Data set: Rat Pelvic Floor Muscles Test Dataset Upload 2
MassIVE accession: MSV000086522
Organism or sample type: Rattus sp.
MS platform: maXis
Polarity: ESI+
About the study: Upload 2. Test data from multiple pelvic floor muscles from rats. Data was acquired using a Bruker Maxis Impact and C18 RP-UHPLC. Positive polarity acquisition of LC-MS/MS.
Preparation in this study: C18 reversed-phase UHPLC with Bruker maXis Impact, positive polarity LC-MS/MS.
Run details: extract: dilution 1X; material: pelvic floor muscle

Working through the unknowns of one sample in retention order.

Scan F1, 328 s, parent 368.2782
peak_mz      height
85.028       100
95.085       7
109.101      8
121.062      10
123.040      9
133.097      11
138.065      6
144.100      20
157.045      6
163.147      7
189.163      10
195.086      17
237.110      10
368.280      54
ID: Formula candidates: C21H38NO4+ (58% of fragment height). Under C21H38NO4+: assigned ions: 189.163 C14H21+, 163.147 C12H19+, 109.101 C8H13+, 95.085 C7H11+, 85.028 C4H5O2+.

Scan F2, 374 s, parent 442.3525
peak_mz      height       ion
85.028       67           C4H5O2+
86.032       3
95.086       3
97.102       3
103.040      4
109.100      4            C8H13+
123.041      3
123.081      4
144.100      19           C7H14NO2+
145.048      12           C6H9O4+
245.231      4
253.143      3
442.353      100          C25H48NO5+ (precursor)
ID: C25H48NO5+; most likely C25H47NO5 as [M+H]+. No structure assigned. Estimated probability 0.89.

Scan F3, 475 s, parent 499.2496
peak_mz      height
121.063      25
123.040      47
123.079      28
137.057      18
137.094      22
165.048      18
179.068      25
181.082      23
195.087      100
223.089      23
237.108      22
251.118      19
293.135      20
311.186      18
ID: Unassigned.

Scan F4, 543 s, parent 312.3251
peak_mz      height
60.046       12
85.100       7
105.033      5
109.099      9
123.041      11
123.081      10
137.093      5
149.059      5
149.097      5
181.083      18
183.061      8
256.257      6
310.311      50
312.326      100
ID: Ion formula probably C20H42NO+. The call may need more than this one scan.

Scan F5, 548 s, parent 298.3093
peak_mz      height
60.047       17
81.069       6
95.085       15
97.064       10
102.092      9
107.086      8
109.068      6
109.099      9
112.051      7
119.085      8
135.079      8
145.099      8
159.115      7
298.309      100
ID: Ion formula probably C19H40NO+. This scan alone may not settle the call.

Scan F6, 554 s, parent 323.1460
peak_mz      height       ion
60.046       78
86.096       40           C5H12N+
97.065       32           C6H9O+
109.064      50           C7H9O+
109.099      31           C8H13+
121.062      42           C6H10NaO+
123.080      50           C8H11O+
123.116      26           C9H15+
137.095      31           C9H13O+
209.077      48           C10H10N4Na+
251.120      33
321.165      33
321.205      28
323.146      100          C16H20N4NaO2+ (precursor)
ID: Ion formula probably C16H20N4NaO2+. Estimated probability 0.58.

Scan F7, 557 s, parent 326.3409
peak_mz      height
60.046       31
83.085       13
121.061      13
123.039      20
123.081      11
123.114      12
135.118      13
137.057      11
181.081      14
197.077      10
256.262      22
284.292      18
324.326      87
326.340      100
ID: Ion formula C21H44NO+; adduct and structure open. This scan alone may not settle the call.

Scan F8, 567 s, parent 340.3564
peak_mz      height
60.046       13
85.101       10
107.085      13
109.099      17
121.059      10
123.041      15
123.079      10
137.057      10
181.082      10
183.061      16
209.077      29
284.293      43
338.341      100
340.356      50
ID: C22H46NO+; most likely C22H45NO as [M+H]+. No structure assigned.

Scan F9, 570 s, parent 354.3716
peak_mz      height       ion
88.076       2            C4H10NO+
102.091      2            C5H12NO+
284.293      41           C18H38NO+ loss of C5H10
285.297      6
354.372      100          C23H48NO+ (precursor)
ID: C23H48NO+; most likely C23H47NO as [M+H]+. No structure assigned. Class: Fatty Acyls. Estimated probability 0.97.
Structure candidates for C23H47NO [M+H]+, most likely first: 30% amylamine-C18:0, CCCCCCCCCCCCCCCCCC(=O)NCCCCC; 14% N-(3-methylbutyl)octadecanamide, CCCCCCCCCCCCCCCCCC(=O)NCCC(C)C; 5% CCCCCNC(=O)CCCCCCCCCCCCCCC(C)C (in silico); 4% CCCCCCCCCCCCCCCCCC(=O)NCC(C)CC (in silico); 47% other

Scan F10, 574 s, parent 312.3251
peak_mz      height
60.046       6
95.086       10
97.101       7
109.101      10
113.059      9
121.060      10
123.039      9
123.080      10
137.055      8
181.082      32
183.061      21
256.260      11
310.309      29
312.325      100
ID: Ion formula probably C20H42NO+. This scan alone may not settle the call.

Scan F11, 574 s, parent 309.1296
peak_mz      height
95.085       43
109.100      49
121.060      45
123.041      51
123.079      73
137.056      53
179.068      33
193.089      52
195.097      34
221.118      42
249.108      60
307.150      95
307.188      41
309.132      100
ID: Precursor loses C2H4O2 to 249.108. By mass alone: 109.100 C8H13+, 95.085 C7H11+.

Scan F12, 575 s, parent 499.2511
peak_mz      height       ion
121.061      17           C6H10NaO+
123.040      50           C5H8NaO2+
137.057      40           C6H10NaO2+
181.082      30           C8H14NaO3+
183.062      20           C7H12NaO4+
193.083      22
195.087      100
197.075      26
209.077      17           C9H14NaO4+
223.095      21           C12H15O4+
237.107      29           C11H18NaO4+
255.121      26           C13H19O5+
295.152      24           C16H23O5+
309.166      20
ID: Ion formula probably C23H40NaO10+. Estimated probability 0.52.

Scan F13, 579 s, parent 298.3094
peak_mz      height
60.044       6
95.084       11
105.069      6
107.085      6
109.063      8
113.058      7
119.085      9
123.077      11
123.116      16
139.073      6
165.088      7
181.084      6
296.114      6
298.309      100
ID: Ion formula probably C19H40NO+. This scan alone may not settle the call.

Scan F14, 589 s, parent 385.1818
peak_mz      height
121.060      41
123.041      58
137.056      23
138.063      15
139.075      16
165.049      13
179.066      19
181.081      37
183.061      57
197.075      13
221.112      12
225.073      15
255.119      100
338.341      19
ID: Probably not a sample metabolite as such: calcium adduct ion, CaC17H33N2O3S+. Estimated probability 0.59.

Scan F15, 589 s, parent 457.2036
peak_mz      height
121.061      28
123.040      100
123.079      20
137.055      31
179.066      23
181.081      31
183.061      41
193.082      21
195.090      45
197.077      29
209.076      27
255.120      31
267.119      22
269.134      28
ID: No annotation.

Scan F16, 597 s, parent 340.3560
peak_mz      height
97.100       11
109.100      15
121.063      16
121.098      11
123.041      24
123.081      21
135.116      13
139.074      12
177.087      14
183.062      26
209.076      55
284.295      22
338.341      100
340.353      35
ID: Ion formula C22H46NO+; adduct and structure open. This scan alone may not settle the call.

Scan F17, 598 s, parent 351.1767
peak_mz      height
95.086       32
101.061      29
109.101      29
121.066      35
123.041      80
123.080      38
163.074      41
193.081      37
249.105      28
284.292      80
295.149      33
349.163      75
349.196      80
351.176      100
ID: By mass alone: 109.101 C8H13+, 95.086 C7H11+.

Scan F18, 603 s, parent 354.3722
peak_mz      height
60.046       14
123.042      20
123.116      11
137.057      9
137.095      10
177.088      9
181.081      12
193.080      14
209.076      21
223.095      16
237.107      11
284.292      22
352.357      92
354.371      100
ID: Ion formula probably C23H48NO+.

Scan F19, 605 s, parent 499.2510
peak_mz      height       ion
121.064      21           C8H9O+
123.040      72           C5H8NaO2+
137.057      42           C6H10NaO2+
163.073      21           C10H11O2+
179.102      33           C9H16NaO2+
181.081      77           C8H14NaO3+
193.084      41           C11H13O3+
195.087      100
223.091      25           C10H16NaO4+
237.109      35
253.104      32
253.141      21
255.119      34
499.249      30           C23H40NaO10+ (precursor)
ID: Ion formula probably C23H40NaO10+. Estimated probability 0.52.

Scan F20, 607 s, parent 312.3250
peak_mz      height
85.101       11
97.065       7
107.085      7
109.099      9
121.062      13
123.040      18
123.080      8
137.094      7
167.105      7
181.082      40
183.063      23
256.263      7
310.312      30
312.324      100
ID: Ion formula probably C20H42NO+. This scan alone may not settle the call.

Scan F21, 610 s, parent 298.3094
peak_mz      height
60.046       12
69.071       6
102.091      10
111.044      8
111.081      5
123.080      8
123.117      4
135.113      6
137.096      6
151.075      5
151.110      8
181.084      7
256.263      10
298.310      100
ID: Ion formula probably C19H40NO+. This scan alone may not settle the call.

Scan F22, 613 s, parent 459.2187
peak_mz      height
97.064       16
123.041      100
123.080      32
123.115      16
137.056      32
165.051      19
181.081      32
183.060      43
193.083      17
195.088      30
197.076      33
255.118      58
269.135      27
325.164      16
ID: By mass alone: 123.080 C8H11O+.

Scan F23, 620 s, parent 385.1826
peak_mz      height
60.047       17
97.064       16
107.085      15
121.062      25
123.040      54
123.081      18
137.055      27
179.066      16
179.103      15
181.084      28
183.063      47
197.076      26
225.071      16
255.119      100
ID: By mass alone: 123.081 C8H11O+, 107.085 C8H11+.

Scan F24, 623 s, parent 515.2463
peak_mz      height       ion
121.061      25           C3H9N2O3+
123.040      82
123.079      30           C8H11O+
137.057      57
179.067      26           C6H7N6O+
181.082      50
183.061      29
195.088      100
197.076      23
209.077      35           C7H9N6O2+
237.108      24
251.126      25
253.106      26
255.118      28
ID: Ion formula probably C21H35N6O9+. The call may need more than this one scan. Estimated probability 0.63.

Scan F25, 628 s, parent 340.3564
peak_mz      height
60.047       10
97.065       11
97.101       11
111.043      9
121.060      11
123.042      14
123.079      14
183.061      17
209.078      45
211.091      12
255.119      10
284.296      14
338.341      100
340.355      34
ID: Ion formula probably C22H46NO+. The call may need more than this one scan.

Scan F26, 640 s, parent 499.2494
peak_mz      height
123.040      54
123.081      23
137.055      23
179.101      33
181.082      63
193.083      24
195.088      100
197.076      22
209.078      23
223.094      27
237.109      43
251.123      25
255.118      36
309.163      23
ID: Unassigned.

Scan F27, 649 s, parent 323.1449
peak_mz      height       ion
123.040      21           C5H8NaO2+
123.080      9            C8H11O+
123.116      9            C9H15+
165.051      8            C7H10NaO3+
183.059      14
191.067      9            C9H12NaO3+
193.081      12           C9H14NaO3+
209.077      18           C9H14NaO4+
233.117      11           C14H17O3+ loss of CH7NaO3
233.898      8
251.125      16
265.102      17           C12H18NaO5+ loss of C3H6O
321.168      26
323.145      100          C15H24NaO6+ (precursor)
ID: Ion formula probably C15H24NaO6+. The call may need more than this one scan. Estimated probability 0.65.

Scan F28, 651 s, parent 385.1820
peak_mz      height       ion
121.062      24           C6H10NaO+
123.040      66           C5H8NaO2+
137.056      30           C6H10NaO2+
138.065      14
179.102      13           C9H16NaO2+
181.082      34           C8H14NaO3+
183.062      52           C7H12NaO4+
195.098      21           C9H16NaO3+
197.077      20           C8H14NaO4+
223.092      15           C10H16NaO4+
225.069      16
253.104      15           C11H18NaO5+
255.118      100          C11H20NaO5+
383.211      14
ID: Ion formula probably C17H30NaO8+. Estimated probability 0.60.

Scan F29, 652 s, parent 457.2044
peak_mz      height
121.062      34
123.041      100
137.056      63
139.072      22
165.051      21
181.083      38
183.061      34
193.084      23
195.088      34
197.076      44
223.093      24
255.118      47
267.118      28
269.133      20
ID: Formula candidates: C23H29N4O6+ (100% of fragment height).
